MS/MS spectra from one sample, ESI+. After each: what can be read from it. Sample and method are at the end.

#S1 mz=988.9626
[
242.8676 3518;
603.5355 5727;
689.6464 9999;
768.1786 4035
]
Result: Best ion formula, uncertain: C64H126NO5+. Some main peaks are unassigned, so the spectrum may be mixed. The spectrum may be mixed. RT 21.8 min. Collision energy 30.

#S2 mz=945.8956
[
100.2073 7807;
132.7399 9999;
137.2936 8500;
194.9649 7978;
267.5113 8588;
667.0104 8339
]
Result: Ion formula C60H117N2O5+; adduct and structure open. Another ion of the same compound would help confirm this. Some main peaks are unassigned, so the spectrum may be mixed. RT 21.8 min. Collision energy 30.

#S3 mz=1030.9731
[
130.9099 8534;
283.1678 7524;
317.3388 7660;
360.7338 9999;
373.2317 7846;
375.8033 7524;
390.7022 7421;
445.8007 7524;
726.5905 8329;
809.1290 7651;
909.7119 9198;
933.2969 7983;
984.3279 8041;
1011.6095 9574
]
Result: Best ion formula, uncertain: C66H128NO6+. Some main peaks are unassigned, so the spectrum may be mixed. RT 21.8 min. Collision energy 30.

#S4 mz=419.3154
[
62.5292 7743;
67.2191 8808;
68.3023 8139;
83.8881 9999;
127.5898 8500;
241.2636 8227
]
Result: Ion formula C26H43O4+; adduct and structure open. A better scan would help confirm this. Some main peaks are unassigned, so the spectrum may be mixed. RT 21.8 min. Collision energy 30.

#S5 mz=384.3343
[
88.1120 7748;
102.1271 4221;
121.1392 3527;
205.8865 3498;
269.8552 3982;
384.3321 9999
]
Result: Best ion formula, uncertain: C27H43O+. The selected precursor is its M+1 isotope peak. The spectrum may be mixed. RT 21.8 min. Collision energy 30.

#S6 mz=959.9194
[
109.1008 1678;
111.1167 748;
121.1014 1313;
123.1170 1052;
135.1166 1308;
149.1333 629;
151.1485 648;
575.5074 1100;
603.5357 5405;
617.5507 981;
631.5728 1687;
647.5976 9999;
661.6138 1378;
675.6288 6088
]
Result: Low-mass fragments fit 135.1166 C10H15+, 123.1170 C9H15+, 121.1014 C9H13+, 111.1167 C8H15+, 109.1008 C8H13+. No confident formula. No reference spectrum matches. RT 21.7 min. Collision energy 30.

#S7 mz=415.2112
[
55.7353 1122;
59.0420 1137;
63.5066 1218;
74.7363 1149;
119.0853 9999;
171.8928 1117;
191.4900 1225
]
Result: Best ion formula, uncertain: C24H31O6+. (p = 0.89). RT 21.8 min. Collision energy 30.
Assigned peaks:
m/z 119.0853 C9H11+
Possible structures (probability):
Schizandrin, COc1cc2c(c(OC)c1OC)-c1c(cc(OC)c(OC)c1OC)CC(C)(O)C(C)C2 as [M+H-H2O]+, p=0.26
Dimethyldibenzylidene sorbitol, Cc1ccc(C2OC3COC(c4ccc(C)c(C)c4)OC3C(C(O)CO)O2)cc1C as [M+H]+, p=0.05
other, p=0.69

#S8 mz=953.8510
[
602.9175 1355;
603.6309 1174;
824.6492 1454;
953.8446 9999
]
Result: Ion formula C60H114NaO6+; adduct and structure open. Another ion of the same compound would help confirm this. RT 21.8 min. Collision energy 30.

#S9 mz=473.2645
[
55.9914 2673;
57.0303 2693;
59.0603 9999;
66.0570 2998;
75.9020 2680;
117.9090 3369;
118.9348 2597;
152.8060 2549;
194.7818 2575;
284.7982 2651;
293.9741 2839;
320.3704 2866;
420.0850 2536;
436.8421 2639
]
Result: Low-mass fragments fit 59.0603 C2H7N2+. No confident formula. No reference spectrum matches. RT 21.8 min. Collision energy 30.

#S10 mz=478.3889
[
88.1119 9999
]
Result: Ion formula C29H52NO4+; adduct and structure open. Likely class: Steroids and steroid derivatives. A better scan would help confirm this. (p = 0.91). RT 21.8 min. Collision energy 30.
Assigned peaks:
m/z 88.1119 C5H14N+

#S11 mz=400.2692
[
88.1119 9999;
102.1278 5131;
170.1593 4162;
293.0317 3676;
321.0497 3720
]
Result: Best ion formula, uncertain: C21H38NO6+. (p = 0.72) The spectrum may be mixed. RT 21.8 min. Collision energy 30.
Assigned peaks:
m/z 88.1119 C5H14N+
m/z 102.1278 C6H16N+

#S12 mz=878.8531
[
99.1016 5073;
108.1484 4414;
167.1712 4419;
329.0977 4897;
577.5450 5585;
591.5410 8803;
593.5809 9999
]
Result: Best ion formula, uncertain: C56H112NO5+. A better scan would help confirm this. RT 21.8 min. Collision energy 30.

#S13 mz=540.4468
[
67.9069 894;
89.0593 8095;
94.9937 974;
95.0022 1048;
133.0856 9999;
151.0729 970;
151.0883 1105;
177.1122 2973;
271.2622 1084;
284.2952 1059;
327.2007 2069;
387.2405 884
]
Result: Tentatively CCCCCCCCCCCCCCOCCOCCOCCOCCOCCOCCOCCO or a related isomer (C28H58O8, [M+NH4]+). (p = 0.57). RT 21.8 min. Collision energy 30.
Assigned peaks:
m/z 271.2622 C17H35O2+
m/z 284.2952 C18H38NO+
m/z 327.2007 C14H31O8+
Possible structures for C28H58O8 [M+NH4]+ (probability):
CCCCCCCCCCCCCCOCCOCCOCCOCCOCCOCCOCCO, p=0.57
other, p=0.43

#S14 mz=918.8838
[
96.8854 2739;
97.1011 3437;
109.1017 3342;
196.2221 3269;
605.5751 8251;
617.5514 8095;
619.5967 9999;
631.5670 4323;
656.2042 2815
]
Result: Ion formula C59H116NO5+; adduct and structure open. A better scan would help confirm this. RT 21.8 min. Collision energy 30.

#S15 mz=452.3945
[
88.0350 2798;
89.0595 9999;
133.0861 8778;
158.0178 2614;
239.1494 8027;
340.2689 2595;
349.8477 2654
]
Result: Likely CCCCCCCCCCCCCCOCCOCCOCCOCCOCCO or a close isomer (C24H50O6, [M+NH4]+). Likely class: Organooxygen compounds. (p = 0.71). RT 21.8 min. Collision energy 30.
Assigned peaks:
m/z 239.1494 C10H23O6+
Possible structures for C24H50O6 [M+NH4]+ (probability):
CCCCCCCCCCCCCCOCCOCCOCCOCCOCCO, p=0.71
other, p=0.29

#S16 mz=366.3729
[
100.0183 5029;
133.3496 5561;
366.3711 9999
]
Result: Best ion formula, uncertain: C24H48NO+. A better scan would help confirm this. RT 21.8 min. Collision energy 30.

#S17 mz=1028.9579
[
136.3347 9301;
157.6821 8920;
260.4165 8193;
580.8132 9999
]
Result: Best ion formula, uncertain: C66H126NO6+. A better scan would help confirm this. Some main peaks are unassigned, so the spectrum may be mixed. RT 21.8 min. Collision energy 30.

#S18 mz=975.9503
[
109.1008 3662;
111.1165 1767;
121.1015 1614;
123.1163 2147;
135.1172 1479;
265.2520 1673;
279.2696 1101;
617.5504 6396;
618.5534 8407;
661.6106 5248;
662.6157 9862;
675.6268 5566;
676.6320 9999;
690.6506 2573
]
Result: Low-mass fragments fit 123.1163 C9H15+, 111.1165 C8H15+, 109.1008 C8H13+. No confident formula. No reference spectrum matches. The spectrum may be mixed. RT 21.8 min. Collision energy 30.

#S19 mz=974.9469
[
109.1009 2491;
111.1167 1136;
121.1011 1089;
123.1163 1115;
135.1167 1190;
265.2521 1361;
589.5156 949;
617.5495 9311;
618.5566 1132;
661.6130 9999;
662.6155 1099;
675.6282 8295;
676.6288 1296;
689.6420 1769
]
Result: Low-mass fragments fit 135.1167 C10H15+, 123.1163 C9H15+, 121.1011 C9H13+, 111.1167 C8H15+, 109.1009 C8H13+. No confident formula. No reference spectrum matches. The spectrum may be mixed. RT 21.8 min. Collision energy 30.

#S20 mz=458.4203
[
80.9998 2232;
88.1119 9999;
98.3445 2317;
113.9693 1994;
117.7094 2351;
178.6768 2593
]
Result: Best ion formula, uncertain: C27H56NO4+. A better scan would help confirm this. Some main peaks are unassigned, so the spectrum may be mixed. RT 21.8 min. Collision energy 30.

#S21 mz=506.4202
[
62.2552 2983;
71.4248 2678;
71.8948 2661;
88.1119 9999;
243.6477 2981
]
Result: Best ion formula, uncertain: C31H56NO4+. A better scan would help confirm this. Some main peaks are unassigned, so the spectrum may be mixed. RT 21.8 min. Collision energy 30.

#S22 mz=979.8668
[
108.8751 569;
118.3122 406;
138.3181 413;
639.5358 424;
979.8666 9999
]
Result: Ion formula C62H116NaO6+; adduct and structure open. Another ion of the same compound would help confirm this. RT 21.8 min. Collision energy 30.

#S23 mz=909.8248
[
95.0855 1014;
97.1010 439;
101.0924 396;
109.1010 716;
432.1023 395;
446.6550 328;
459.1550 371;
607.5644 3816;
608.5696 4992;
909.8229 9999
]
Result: Best ion formula, uncertain: C58H110NaO5+. Another ion of the same compound would help confirm this. (p = 0.86) The spectrum may be mixed. RT 21.8 min. Collision energy 30.
Assigned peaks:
m/z 95.0855 C7H11+
m/z 97.1010 C7H13+
m/z 109.1010 C8H13+
m/z 607.5644 C39H75O4+
m/z 909.8229 precursor

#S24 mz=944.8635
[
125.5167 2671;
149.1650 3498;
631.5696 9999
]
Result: Ion formula C60H114NO6+; adduct and structure open. A better scan would help confirm this. The spectrum may be mixed. RT 21.8 min. Collision energy 30.

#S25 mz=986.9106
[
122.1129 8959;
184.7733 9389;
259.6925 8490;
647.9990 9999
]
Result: Ion formula C63H120NO6+; adduct and structure open. A better scan would help confirm this. Some main peaks are unassigned, so the spectrum may be mixed. RT 21.8 min. Collision energy 30.

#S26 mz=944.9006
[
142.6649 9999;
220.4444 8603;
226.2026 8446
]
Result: Best ion formula, uncertain: C61H118NO5+. A better scan would help confirm this. Some main peaks are unassigned, so the spectrum may be mixed. RT 21.8 min. Collision energy 30.

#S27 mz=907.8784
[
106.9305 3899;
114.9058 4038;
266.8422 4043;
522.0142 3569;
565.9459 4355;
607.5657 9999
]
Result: Ion formula C57H115N2O5+; adduct and structure open. Another ion of the same compound would help confirm this. Some main peaks are unassigned, so the spectrum may be mixed. RT 21.8 min. Collision energy 30.

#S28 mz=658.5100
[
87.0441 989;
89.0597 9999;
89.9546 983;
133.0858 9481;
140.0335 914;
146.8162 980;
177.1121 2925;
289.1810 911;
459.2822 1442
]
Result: Likely formula C33H68O11 ([M+NH4]+, ion C33H72NO11+). (p = 0.78). RT 21.8 min. Collision energy 30.
Assigned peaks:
m/z 87.0441 C4H7O2+
m/z 89.0597 C4H9O2+
m/z 133.0858 C6H13O3+
m/z 177.1121 C8H17O4+
Possible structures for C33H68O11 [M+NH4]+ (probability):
C13-Alcohol-10-ethoxylate, CCCCCCCCCCCCCOCCOCCOCCOCCOCCOCCOCCOCCOCCOCCO, p=0.23
CCCCCCCCCCCC(C)OCCOCCOCCOCCOCCOCCOCCOCCOCCOCCO, p=0.20
CC(C)CCCCCCCCCCOCCOCCOCCOCCOCCOCCOCCOCCOCCOCCO, p=0.05
other, p=0.52

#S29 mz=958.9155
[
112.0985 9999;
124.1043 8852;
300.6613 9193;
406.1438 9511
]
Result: Best ion formula, uncertain: C62H120NO5+. Another ion of the same compound would help confirm this. Some main peaks are unassigned, so the spectrum may be mixed. RT 21.8 min. Collision energy 30.

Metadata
Source: Caenorhabditis elegans
MS platform: Thermo Orbitrap ID-X Tribrid
Study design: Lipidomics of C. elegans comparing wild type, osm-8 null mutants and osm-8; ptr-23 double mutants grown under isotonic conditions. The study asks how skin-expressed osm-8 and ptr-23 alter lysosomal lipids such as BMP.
Sample metadata: medium: NGM plates with OP50, 51 mM NaCl; material: whole worms (day 1 adults); time: day 1 adult; method: positive mode lipidomics, C18; genotype: osm-8(dr170) mutant
Data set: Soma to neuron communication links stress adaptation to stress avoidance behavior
